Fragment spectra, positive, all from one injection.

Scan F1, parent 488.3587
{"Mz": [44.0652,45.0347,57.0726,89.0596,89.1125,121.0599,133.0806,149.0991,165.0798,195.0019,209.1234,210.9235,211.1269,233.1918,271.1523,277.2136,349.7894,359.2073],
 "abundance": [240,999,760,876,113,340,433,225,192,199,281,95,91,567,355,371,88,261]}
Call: Ion formula probably C26H50NO7+. Elutes at 1.3 min.

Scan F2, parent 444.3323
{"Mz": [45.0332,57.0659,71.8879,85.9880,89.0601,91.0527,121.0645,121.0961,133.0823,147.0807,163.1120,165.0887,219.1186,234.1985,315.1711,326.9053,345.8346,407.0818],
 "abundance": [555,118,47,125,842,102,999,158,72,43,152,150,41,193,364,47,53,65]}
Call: Ion formula probably C24H46NO6+. Confidence 0.81. Elutes at 1.3 min.
Candidates for C24H42O6 [M+NH4]+, with the chance of each: CC(C)(C)CC(C)(C)c1ccc(OCCOCCOCCOCCOCCO)cc1: 11% | CCCCCC(C)(C)c1ccc(OCCOCCOCCOCCOCCO)cc1: 3% | none of these: 86%
Annotated peaks: m/z 234.1985 C16H26O+• | m/z 163.1120 C11H15O+ | m/z 147.0807 C10H11O+ | m/z 121.0645 C8H9O+ | m/z 45.0332 C2H5O+

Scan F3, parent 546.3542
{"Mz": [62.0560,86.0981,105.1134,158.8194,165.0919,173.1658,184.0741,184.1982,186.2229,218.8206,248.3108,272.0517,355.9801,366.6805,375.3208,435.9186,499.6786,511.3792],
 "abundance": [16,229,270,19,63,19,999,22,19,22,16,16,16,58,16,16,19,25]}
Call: Tentatively the lipid LPC 20:3 (C28H52NO7P, [M+H]+). Confidence 0.51. Elutes at 1.3 min.
Annotated peaks: m/z 184.0741 C5H15NO4P+

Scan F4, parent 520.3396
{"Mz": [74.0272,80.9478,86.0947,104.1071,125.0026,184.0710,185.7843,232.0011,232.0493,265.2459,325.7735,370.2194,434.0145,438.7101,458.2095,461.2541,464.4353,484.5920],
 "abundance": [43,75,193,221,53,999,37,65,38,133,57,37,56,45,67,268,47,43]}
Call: Ion formula C26H51NO7P+; adduct and structure open. Elutes at 1.3 min.

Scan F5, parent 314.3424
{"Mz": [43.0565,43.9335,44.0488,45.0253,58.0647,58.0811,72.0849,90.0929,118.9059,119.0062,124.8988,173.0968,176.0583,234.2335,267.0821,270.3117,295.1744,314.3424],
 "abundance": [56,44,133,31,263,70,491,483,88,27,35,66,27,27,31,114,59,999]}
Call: Ion formula probably C20H44NO+. Elutes at 1.5 min.

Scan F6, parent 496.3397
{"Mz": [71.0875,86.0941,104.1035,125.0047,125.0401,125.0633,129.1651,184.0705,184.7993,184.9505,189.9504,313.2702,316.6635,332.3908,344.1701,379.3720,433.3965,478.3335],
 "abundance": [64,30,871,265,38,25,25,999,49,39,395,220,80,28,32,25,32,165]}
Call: Ion formula C24H51NO7P+; adduct and structure open. A better scan would help confirm this. Some main peaks are unassigned, so the spectrum may be mixed. Elutes at 1.6 min.

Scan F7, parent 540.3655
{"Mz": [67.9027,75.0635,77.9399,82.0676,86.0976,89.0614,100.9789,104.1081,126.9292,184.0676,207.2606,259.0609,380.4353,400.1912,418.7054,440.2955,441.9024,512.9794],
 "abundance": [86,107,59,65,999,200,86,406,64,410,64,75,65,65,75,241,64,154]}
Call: Ion formula C26H55NO8P+; adduct and structure open. Elutes at 1.6 min.

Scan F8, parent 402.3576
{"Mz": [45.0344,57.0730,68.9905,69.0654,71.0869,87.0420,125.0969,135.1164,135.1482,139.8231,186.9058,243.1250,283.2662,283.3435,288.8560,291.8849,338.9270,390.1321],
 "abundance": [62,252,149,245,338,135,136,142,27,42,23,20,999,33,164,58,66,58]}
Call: Ion formula probably C23H48NO4+. A better scan would help confirm this. Some main peaks are unassigned, so the spectrum may be mixed. Elutes at 1.6 min.

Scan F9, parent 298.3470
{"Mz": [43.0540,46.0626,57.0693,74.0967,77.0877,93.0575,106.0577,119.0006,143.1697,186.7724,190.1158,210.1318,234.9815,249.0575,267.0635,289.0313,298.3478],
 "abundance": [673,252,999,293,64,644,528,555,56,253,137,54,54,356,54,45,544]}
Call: Ion formula C20H44N+; adduct and structure open. Elutes at 1.7 min.

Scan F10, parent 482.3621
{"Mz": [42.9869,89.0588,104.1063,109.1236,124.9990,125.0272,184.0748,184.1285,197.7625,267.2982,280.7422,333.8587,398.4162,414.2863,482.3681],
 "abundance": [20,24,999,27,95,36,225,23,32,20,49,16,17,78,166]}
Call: Low-mass fragments fit 104.1063 C5H14NO+. Formula candidates: C24H53NO6P+ (49% of fragment height). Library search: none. Elutes at 1.7 min.

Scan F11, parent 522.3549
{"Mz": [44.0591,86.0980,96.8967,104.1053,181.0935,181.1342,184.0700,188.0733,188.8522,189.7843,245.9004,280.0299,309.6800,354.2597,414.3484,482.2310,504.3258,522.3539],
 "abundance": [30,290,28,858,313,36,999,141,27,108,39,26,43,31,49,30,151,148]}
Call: Ion formula C26H53NO7P+; adduct and structure open. A better scan would help confirm this. Elutes at 1.7 min.

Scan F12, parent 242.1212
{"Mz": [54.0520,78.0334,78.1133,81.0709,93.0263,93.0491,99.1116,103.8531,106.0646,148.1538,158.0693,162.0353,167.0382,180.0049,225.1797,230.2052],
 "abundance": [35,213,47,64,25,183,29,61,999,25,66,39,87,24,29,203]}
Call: Low-mass fragments fit 106.0646 C7H8N+, 78.0334 C5H4N+. Formula candidates: C12H20NO2S+ (30% of fragment height). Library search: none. Elutes at 1.8 min.

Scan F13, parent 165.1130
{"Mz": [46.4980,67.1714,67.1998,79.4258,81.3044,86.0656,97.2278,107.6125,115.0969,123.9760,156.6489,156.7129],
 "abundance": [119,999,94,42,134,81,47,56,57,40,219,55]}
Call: Ion formula probably C8H13N4+. Some main peaks are unassigned, so the spectrum may be mixed. Elutes at 2.0 min.

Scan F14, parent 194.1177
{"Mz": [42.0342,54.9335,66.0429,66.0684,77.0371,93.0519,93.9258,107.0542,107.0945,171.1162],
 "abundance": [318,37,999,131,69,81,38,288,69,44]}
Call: Likely formula C11H15NO2 ([M+H]+, ion C11H16NO2+). Some main peaks are unassigned, so the spectrum may be mixed. Elutes at 2.0 min.

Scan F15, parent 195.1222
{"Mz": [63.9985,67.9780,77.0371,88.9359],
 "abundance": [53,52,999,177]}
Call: Ion formula probably C8H19O5+. Elutes at 2.1 min.

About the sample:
Sample origin: Mus musculus
Preparation in this study: Plasma lipidomics by CSH column LC-QTOF (Agilent 6530B), positive mode, MS/MS of pooled samples.
Health: diabetic
Method: CSH lipidomics, positive mode, MS/MS, Agilent 6530B QTOF
Material: plasma
Strain: NOD
Data set: Metabolomics Workbench ST000075 - GNPS - Combined Metabolomics and Lipidomics of Type 1 Diabetes (QTOF)
